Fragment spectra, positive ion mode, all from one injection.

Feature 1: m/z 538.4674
{"mz": [57.0706, 74.0970, 75.1003, 81.0704, 89.0602, 102.0917, 123.1170, 133.0858, 149.0961, 283.2631, 340.3208, 341.3238], "I": [0.10, 1.00, 0.04, 0.04, 0.04, 0.06, 0.07, 0.02, 0.02, 0.09, 0.14, 0.02], "annotation": ["C4H9+", "", "", "", "", "", "C9H15+", "", "", "C18H35O2+", "", ""]}
Best ion formula, uncertain: C29H64NO7+. This scan alone may not settle the call. Estimated probability 0.79. Elutes at 9.8 min.

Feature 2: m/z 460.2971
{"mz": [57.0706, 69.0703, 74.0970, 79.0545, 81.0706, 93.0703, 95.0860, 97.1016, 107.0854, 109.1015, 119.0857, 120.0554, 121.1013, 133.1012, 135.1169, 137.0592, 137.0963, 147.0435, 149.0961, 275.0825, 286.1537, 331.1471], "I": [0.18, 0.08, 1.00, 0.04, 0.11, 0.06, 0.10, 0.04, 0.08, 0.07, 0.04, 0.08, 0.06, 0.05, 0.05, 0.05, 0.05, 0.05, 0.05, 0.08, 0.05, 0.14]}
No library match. No formula scored well. Fragments with one fitting formula: 137.0963 C9H13O+, 135.1169 C10H15+, 120.0554 C6H6N3+, 109.1015 C8H13+, 107.0854 C8H11+, 95.0860 C7H11+, 93.0703 C7H9+, 81.0706 C6H9+, 74.0970 C4H12N+, 69.0703 C5H9+. Elutes at 9.8 min.

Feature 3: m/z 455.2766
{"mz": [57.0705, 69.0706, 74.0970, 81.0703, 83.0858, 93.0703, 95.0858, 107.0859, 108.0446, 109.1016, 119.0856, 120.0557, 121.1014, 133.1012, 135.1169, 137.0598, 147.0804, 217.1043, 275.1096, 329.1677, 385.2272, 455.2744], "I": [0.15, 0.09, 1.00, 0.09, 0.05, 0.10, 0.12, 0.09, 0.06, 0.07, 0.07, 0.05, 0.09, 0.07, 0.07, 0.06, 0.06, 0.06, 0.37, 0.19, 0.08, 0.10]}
Best ion formula, uncertain: C26H40NaO5+. This ion alone may not settle the call. Some main peaks are unassigned, so the spectrum may be mixed. Elutes at 9.9 min.

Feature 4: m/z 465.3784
{"mz": [57.0706, 69.0704, 74.0970, 81.0705, 87.0446, 89.0601, 90.0632, 93.0701, 95.0858, 107.0856, 109.1012, 119.0853, 121.1016, 123.1167, 133.0860, 133.1004, 135.1167, 159.1165, 177.1119, 218.2073, 239.1478, 283.1716], "I": [0.12, 0.06, 0.53, 0.07, 0.07, 1.00, 0.04, 0.04, 0.08, 0.05, 0.06, 0.04, 0.06, 0.04, 0.39, 0.05, 0.05, 0.04, 0.05, 0.06, 0.04, 0.05], "annotation": ["C4H9+", "C5H9+", "", "C6H9+", "C4H7O2+", "", "", "C7H9+", "C7H11+", "C8H11+", "C8H13+", "", "", "", "", "", "C10H15+", "", "", "", "", ""]}
Likely formula C25H52O7 ([M+H]+, ion C25H53O7+). Estimated probability 0.80. Elutes at 9.9 min.
Structure candidates for C25H52O7 [M+H]+, most likely first: CCCCCCCCCCCCCOCCOCCOCCOCCOCCOCCO, p=0.28; other, p=0.72

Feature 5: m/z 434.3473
{"mz": [57.0706, 67.0547, 69.0703, 74.0970, 81.0704, 83.0858, 89.0601, 91.0545, 93.0704, 95.0860, 107.0859, 109.1014, 114.0911, 121.1010, 123.1166, 133.1013, 135.1166, 137.0953, 151.1115, 154.1224, 219.1428, 381.2793], "I": [0.18, 0.09, 0.15, 1.00, 0.16, 0.07, 0.11, 0.07, 0.16, 0.14, 0.20, 0.24, 0.07, 0.12, 0.09, 0.17, 0.12, 0.07, 0.09, 0.08, 0.12, 0.15], "annotation": ["C4H9+", "C5H7+", "C5H9+", "C4H12N+", "C6H9+", "C6H11+", "", "C7H7+", "C7H9+", "C7H11+", "C8H11+", "C8H13+", "C6H12NO+", "", "C9H15+", "", "C10H15+", "", "C10H15O+", "C9H16NO+", "", ""]}
Best ion formula, uncertain: C23H48NO6+. Estimated probability 0.54. Elutes at 9.9 min.

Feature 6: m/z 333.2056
{"mz": [57.0706, 67.0548, 69.0705, 81.0704, 83.0861, 89.0603, 93.0703, 95.0859, 107.0859, 109.1014, 119.0855, 121.1013, 133.1012, 145.1008, 147.0805, 159.1167, 231.1383, 251.1798, 269.1896, 287.2002, 315.1950, 333.2058], "I": [0.26, 0.19, 0.24, 0.43, 0.19, 0.38, 0.23, 0.42, 0.35, 0.30, 0.20, 0.35, 0.19, 0.19, 0.23, 0.22, 0.24, 0.22, 0.56, 0.49, 0.73, 1.00], "annotation": ["C4H9+", "C5H7+", "C5H9+", "C6H9+", "C6H11+", "", "C7H9+", "C7H11+", "C8H11+", "C8H13+", "C9H11+", "", "", "", "", "", "C15H19O2+", "C19H23+ (CH6O4 lost)", "", "C19H27O2+ (CH2O2 lost)", "", "precursor"]}
Likely formula C20H28O4 ([M+H]+, ion C20H29O4+). Estimated probability 0.94. Elutes at 9.9 min.
Structure candidates for C20H28O4 [M+H]+, most likely first: C=C1C(=O)C23CCC4C(C)(C(=O)O)CCCC4(C)C2CCC1(O)C3, p=0.06; CC(C)(O)c1ccc2c(c1)C(O)CC1C(C)(C(=O)O)CCCC21C, p=0.06; 9-Hydroxy-15-oxokaur-16-en-19-oic acid, C=C1C(=O)C23CCC4C(C)(C(=O)O)CCCC4(C)C2(O)CCC1C3, p=0.06; C=C1C(=O)C23CCC4C(C)(C(=O)O)CCCC4(C)C2C(O)CC1C3, p=0.04; CC1(C(=O)O)CCCC2(C)C3CCC4(O)CC3(C=C4C=O)CCC12, p=0.03; other, p=0.75

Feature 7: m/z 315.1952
{"mz": [95.0859, 107.0858, 109.1015, 121.1012, 131.0855, 145.1012, 147.0804, 149.0962, 161.0961, 163.1117, 171.0804, 187.1118, 188.1150, 199.1119, 213.1272, 227.1433, 253.1944, 269.1896, 270.1929, 271.2051, 299.1998, 315.1952], "I": [0.10, 0.10, 0.10, 0.09, 0.08, 0.08, 0.31, 0.23, 0.28, 0.10, 0.12, 0.84, 0.13, 0.12, 0.14, 0.15, 0.08, 0.34, 0.09, 0.11, 0.10, 1.00], "annotation": ["C7H11+", "C8H11+", "C8H13+", "", "", "", "", "", "C11H13O+", "C11H15O+", "C12H11O+", "C13H15O+", "", "C14H15O+", "C15H17O+", "C16H19O+ (C4H8O2 lost)", "", "", "", "", "", "precursor"]}
Tentatively CC(C)c1ccc2c(c1)C(=O)CC1C(C)(C(=O)O)CCCC21C or a related isomer (C20H26O3, [M+H]+). Estimated probability 0.57. Elutes at 9.9 min.
Structure candidates for C20H26O3 [M+H]+, most likely first: CC(C)c1ccc2c(c1)C(=O)CC1C(C)(C(=O)O)CCCC21C, p=0.31; CC(C)c1ccc2c(c1)C(=O)CC1C(C)(OC=O)CCCC21C, p=0.08; 12-Oxograndiflorenic acid, C=C1CC23CCC4C(C)(C(=O)O)CCCC4(C)C2=CC(=O)C1C3, p=0.06; CC(C)c1ccc2c(c1)CC(=O)C1C(C)(C(=O)O)CCCC21C, p=0.05; CC(C)c1ccc2c(c1)C(=O)CC1(C)C(C(=O)O)CCCC21C, p=0.04; other, p=0.46

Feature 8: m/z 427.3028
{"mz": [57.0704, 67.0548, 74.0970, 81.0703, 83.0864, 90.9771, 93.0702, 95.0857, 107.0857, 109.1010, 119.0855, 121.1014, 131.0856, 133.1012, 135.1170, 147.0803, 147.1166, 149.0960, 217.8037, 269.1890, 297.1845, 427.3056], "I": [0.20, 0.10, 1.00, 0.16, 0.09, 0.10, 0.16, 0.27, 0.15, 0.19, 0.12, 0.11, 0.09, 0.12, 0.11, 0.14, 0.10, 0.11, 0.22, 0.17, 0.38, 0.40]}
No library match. No formula scored well. Fragments with one fitting formula: 147.1166 C11H15+, 135.1170 C10H15+, 119.0855 C9H11+, 109.1010 C8H13+, 107.0857 C8H11+, 95.0857 C7H11+, 93.0702 C7H9+, 81.0703 C6H9+, 74.0970 C4H12N+, 67.0548 C5H7+, 57.0704 C4H9+. Elutes at 9.9 min.

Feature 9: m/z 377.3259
{"mz": [57.0705, 71.0862, 74.0970, 81.0705, 85.1017, 89.0602, 90.0636, 107.0706, 133.0860, 134.0893, 151.0968, 177.1117, 195.1226, 196.1258], "I": [0.06, 0.05, 0.04, 0.02, 0.02, 1.00, 0.04, 0.07, 0.32, 0.02, 0.05, 0.04, 0.20, 0.02], "annotation": ["C4H9+", "C5H11+", "", "", "", "", "", "C4H11O3+", "", "", "C6H15O4+", "", "C8H19O5+", ""]}
Tentatively 2-[2-[2-(2-tridecoxyethoxy)ethoxy]ethoxy]ethanol, CCCCCCCCCCCCCOCCOCCOCCOCCO or a related isomer (C21H44O5, [M+H]+). Class: Organooxygen compounds. Estimated probability 0.56. Elutes at 9.9 min.
Structure candidates for C21H44O5 [M+H]+, most likely first: 2-[2-[2-(2-tridecoxyethoxy)ethoxy]ethoxy]ethanol, CCCCCCCCCCCCCOCCOCCOCCOCCO, p=0.56; other, p=0.44

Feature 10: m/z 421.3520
{"mz": [57.0706, 69.0703, 71.0859, 74.0970, 81.0702, 87.0443, 89.0602, 91.0547, 93.0701, 95.0859, 105.0698, 107.0860, 109.1012, 121.1010, 133.0860, 135.1165, 140.1066, 158.1179, 167.1062, 177.1116, 218.8295, 239.1480], "I": [0.15, 0.07, 0.06, 0.46, 0.11, 0.08, 1.00, 0.13, 0.08, 0.11, 0.07, 0.10, 0.08, 0.06, 0.43, 0.06, 0.07, 0.11, 0.06, 0.06, 0.11, 0.13], "annotation": ["C4H9+", "C5H9+", "C5H11+", "", "C6H9+", "C4H7O2+", "", "C7H7+", "C7H9+", "C7H11+", "C8H9+", "C8H11+", "C8H13+", "", "", "C10H15+", "", "", "C10H15O2+", "", "", ""]}
Likely formula C23H48O6 ([M+H]+, ion C23H49O6+). Class: Organooxygen compounds. This scan alone may not settle the call. Estimated probability 0.92. Elutes at 9.9 min.
Structure candidates for C23H48O6 [M+H]+, most likely first: 2-[2-[2-[2-(2-tridecoxyethoxy)ethoxy]ethoxy]ethoxy]ethanol, CCCCCCCCCCCCCOCCOCCOCCOCCOCCO, p=0.43; other, p=0.57

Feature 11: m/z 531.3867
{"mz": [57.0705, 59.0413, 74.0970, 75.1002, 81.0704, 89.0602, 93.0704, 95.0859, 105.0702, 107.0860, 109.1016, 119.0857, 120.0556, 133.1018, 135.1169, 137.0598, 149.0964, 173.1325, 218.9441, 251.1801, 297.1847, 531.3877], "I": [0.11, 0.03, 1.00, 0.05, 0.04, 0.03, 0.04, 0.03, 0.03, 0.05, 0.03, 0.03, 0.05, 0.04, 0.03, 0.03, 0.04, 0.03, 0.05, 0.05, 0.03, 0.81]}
Best ion formula, uncertain: C32H52NO5+. The selected precursor is its M+1 isotope peak. Estimated probability 0.55. Elutes at 9.9 min.

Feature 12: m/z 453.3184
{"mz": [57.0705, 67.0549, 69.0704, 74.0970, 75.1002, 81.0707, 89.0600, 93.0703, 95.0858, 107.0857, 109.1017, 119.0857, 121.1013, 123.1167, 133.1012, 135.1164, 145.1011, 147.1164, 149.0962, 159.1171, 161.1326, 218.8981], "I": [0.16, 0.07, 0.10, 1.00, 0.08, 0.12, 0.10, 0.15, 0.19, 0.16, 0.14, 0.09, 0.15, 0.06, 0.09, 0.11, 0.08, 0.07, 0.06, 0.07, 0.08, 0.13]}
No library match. No formula scored well. Fragments with one fitting formula: 161.1326 C12H17+, 123.1167 C9H15+, 119.0857 C9H11+, 109.1017 C8H13+, 107.0857 C8H11+, 95.0858 C7H11+, 93.0703 C7H9+, 89.0600 C4H9O2+, 74.0970 C4H12N+, 69.0704 C5H9+, 67.0549 C5H7+, 57.0705 C4H9+. Elutes at 9.9 min.

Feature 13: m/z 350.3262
{"mz": [57.0706, 67.0547, 69.0704, 71.0861, 74.0971, 81.0704, 83.0860, 89.0602, 90.0633, 93.0703, 95.0857, 107.0703, 107.0861, 109.1015, 119.0853, 121.1013, 133.0859, 149.0955, 151.0965, 152.0993, 167.1060, 295.1811], "I": [0.13, 0.05, 0.06, 0.09, 0.09, 0.11, 0.06, 1.00, 0.04, 0.06, 0.10, 0.05, 0.07, 0.09, 0.04, 0.06, 0.12, 0.05, 0.58, 0.05, 0.04, 0.07], "annotation": ["C4H9+", "C5H7+", "C5H9+", "C5H11+", "", "C6H9+", "C6H11+", "", "", "C7H9+", "C7H11+", "C4H11O3+", "C8H11+", "C8H13+", "C9H11+", "", "", "", "C6H15O4+", "", "", ""]}
Tentatively 2-[2-(2-tridecoxyethoxy)ethoxy]ethanol, CCCCCCCCCCCCCOCCOCCOCCO or a related isomer (C19H40O4, [M+NH4]+). This scan alone may not settle the call. Estimated probability 0.50. Elutes at 9.9 min.
Structure candidates for C19H40O4 [M+NH4]+, most likely first: 2-[2-(2-tridecoxyethoxy)ethoxy]ethanol, CCCCCCCCCCCCCOCCOCCOCCO, p=0.31; 2-[2-(2-tridecan-2-yloxyethoxy)ethoxy]ethanol, CCCCCCCCCCCC(C)OCCOCCOCCO, p=0.04; 2-[2-[2-(11-methyldodecoxy)ethoxy]ethoxy]ethanol, CC(C)CCCCCCCCCCOCCOCCOCCO, p=0.03; other, p=0.62

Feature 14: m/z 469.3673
{"mz": [57.0706, 67.0548, 69.0704, 71.0861, 74.0970, 81.0704, 83.0860, 89.0601, 93.0702, 95.0859, 97.1016, 105.0697, 107.0859, 109.1015, 119.0856, 121.1014, 123.1170, 133.1007, 135.1166, 145.1011, 159.1169, 161.1323], "I": [0.27, 0.15, 0.24, 0.17, 1.00, 0.34, 0.24, 0.14, 0.18, 0.36, 0.19, 0.12, 0.28, 0.38, 0.18, 0.23, 0.13, 0.24, 0.27, 0.11, 0.12, 0.17], "annotation": ["C4H9+", "C5H7+", "C5H9+", "C5H11+", "", "C6H9+", "C6H11+", "", "C7H9+", "C7H11+", "C7H13+", "C8H9+", "C8H11+", "C8H13+", "C9H11+", "", "C9H15+", "", "C10H15+", "", "", "C12H17+"]}
Composition C31H49O3+; not identified further. Estimated probability 0.99. Elutes at 9.9 min.

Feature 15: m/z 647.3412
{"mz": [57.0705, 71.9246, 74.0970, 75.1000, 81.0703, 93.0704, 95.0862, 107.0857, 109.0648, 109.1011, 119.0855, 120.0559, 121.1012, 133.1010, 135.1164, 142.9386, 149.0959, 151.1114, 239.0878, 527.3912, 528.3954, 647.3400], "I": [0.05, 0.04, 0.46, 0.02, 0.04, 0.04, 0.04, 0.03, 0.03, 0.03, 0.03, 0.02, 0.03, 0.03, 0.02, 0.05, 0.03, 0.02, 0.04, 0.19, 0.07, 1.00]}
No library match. No formula scored well. Fragments with one fitting formula: 120.0559 C6H6N3+, 119.0855 C9H11+, 109.1011 C8H13+, 109.0648 C7H9O+, 107.0857 C8H11+, 95.0862 C7H11+, 93.0704 C7H9+, 81.0703 C6H9+, 74.0970 C4H12N+, 57.0705 C4H9+. Elutes at 9.9 min.

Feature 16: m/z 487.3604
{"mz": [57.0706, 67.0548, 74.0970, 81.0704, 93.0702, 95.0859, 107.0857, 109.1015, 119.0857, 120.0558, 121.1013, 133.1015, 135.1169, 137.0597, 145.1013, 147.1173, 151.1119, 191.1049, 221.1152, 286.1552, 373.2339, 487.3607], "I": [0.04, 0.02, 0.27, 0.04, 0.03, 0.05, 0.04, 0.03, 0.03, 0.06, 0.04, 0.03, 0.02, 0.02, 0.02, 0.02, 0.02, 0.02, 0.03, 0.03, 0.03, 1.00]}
Composition C25H52NaO7+; not identified further. This ion alone may not settle the call. Elutes at 9.9 min.

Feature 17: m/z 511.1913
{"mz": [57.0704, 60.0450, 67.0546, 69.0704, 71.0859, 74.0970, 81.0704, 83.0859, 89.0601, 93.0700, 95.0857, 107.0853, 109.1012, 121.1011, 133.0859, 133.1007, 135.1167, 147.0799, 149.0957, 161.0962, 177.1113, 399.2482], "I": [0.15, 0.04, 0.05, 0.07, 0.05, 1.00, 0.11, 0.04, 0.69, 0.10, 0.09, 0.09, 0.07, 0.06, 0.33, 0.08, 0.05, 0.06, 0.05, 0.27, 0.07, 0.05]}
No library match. Tentative formulas, best first: C23H31N2O11+ (score 0.20, explains 83%). Fragments with one fitting formula: 135.1167 C10H15+, 109.1012 C8H13+, 107.0853 C8H11+, 95.0857 C7H11+, 93.0700 C7H9+, 89.0601 C4H9O2+, 81.0704 C6H9+, 74.0970 C4H12N+, 69.0704 C5H9+, 67.0546 C5H7+, 57.0704 C4H9+. Elutes at 9.9 min.

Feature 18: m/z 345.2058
{"mz": [71.0498, 74.0970, 81.0704, 93.0704, 95.0857, 107.0860, 121.1014, 131.0858, 135.0802, 149.0961, 184.1333, 197.1328, 201.0904, 203.1066, 216.8848, 255.1738, 283.1689, 285.1850, 301.1793, 327.1581, 329.1732, 345.2070], "I": [0.15, 0.66, 0.16, 0.13, 0.16, 0.22, 0.18, 0.12, 0.12, 0.61, 0.60, 0.12, 0.18, 0.15, 0.33, 0.12, 0.25, 0.16, 0.18, 0.12, 0.13, 1.00], "annotation": ["C4H7O+", "", "C6H9+", "C7H9+", "C7H11+", "C8H11+", "", "", "", "", "", "C15H17+", "", "C13H15O2+", "", "", "C19H23O2+ (C2H6O2 lost)", "C19H25O2+ (C2H4O2 lost)", "", "", "", "precursor"]}
Composition C21H29O4+; not identified further. Estimated probability 0.92. Elutes at 10.0 min.

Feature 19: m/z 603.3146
{"mz": [57.0705, 74.0970, 81.0700, 93.0699, 95.0857, 105.0697, 107.0853, 109.1011, 119.0851, 120.0556, 121.1005, 133.1007, 142.9380, 149.0956, 157.1006, 286.1544, 304.1639, 483.3636, 484.3694, 488.2747, 523.3531, 603.3116], "I": [0.10, 0.83, 0.06, 0.06, 0.09, 0.05, 0.06, 0.06, 0.04, 0.08, 0.07, 0.04, 0.04, 0.05, 0.04, 0.05, 0.04, 0.13, 0.04, 0.05, 0.04, 1.00], "annotation": ["C4H9+", "C4H12N+", "C6H9+", "C7H9+", "C7H11+", "C8H9+", "C8H11+", "C8H13+", "C9H11+", "C6H6N3+", "", "", "", "", "C12H13+", "", "", "", "", "", "", "precursor"]}
Best ion formula, uncertain: C29H43N6O8+. This spectrum alone may not be enough to confirm it. Estimated probability 0.67. Elutes at 10.0 min.
Structure candidates for C29H42N6O8 [M+H]+, most likely first: CC(C)C(N)C(=O)N1CCCC1C(=O)NC(Cc1ccc(O)cc1)C(=O)N1CCCC1C(=O)NC(CCC(N)=O)C(=O)O, p=0.22; other, p=0.78

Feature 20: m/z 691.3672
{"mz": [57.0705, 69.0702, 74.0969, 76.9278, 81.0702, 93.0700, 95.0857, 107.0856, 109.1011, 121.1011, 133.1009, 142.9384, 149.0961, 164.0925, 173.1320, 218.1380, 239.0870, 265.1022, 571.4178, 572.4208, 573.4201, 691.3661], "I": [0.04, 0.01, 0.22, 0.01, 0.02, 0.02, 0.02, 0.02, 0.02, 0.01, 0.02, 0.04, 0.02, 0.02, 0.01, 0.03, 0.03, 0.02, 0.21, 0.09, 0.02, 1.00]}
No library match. No formula scored well. Fragments with one fitting formula: 164.0925 C6H14NO4+, 109.1011 C8H13+, 107.0856 C8H11+, 95.0857 C7H11+, 93.0700 C7H9+, 81.0702 C6H9+, 74.0969 C4H12N+, 69.0702 C5H9+, 57.0705 C4H9+. Elutes at 10.0 min.

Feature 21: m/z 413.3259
{"mz": [55.0549, 57.0342, 57.0706, 67.0549, 69.0705, 74.0970, 75.0446, 79.0546, 81.0704, 83.0861, 93.0704, 95.0860, 97.1014, 105.0705, 107.0858, 109.1015, 121.1013, 133.1010, 135.1168, 147.0809, 161.0959, 397.1980], "I": [0.22, 1.00, 0.18, 0.33, 0.51, 0.66, 0.91, 0.17, 0.44, 0.39, 0.28, 0.50, 0.27, 0.15, 0.25, 0.26, 0.37, 0.15, 0.25, 0.16, 0.32, 0.32], "annotation": ["C4H7+", "C3H5O+", "C4H9+", "C5H7+", "C5H9+", "", "C3H7O2+", "C6H7+", "C6H9+", "C6H11+", "C7H9+", "C7H11+", "C7H13+", "C8H9+", "C8H11+", "C8H13+", "", "", "C10H15+", "", "C11H13O+", ""]}
Composition C24H45O5+; not identified further. Estimated probability 0.98. Elutes at 10.0 min.

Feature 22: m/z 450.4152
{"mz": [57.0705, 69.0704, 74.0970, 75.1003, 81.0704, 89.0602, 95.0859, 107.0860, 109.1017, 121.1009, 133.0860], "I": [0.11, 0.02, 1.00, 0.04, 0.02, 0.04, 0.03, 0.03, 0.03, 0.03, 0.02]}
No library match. No formula scored well. Fragments with one fitting formula: 74.0970 C4H12N+, 57.0705 C4H9+. Elutes at 10.0 min.

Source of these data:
Source given for the study: environmental samples
Mass spectrometer: Q Exactive HF
Preparation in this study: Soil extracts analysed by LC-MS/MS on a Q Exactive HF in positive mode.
Sample metadata: material: forest soil; setting: forest; method: positive mode LC-MS/MS, Q Exactive HF
Dataset: Tuebingen Forest Soil Meta-Metabolome
Tags: Soil, Meta-Metabolome
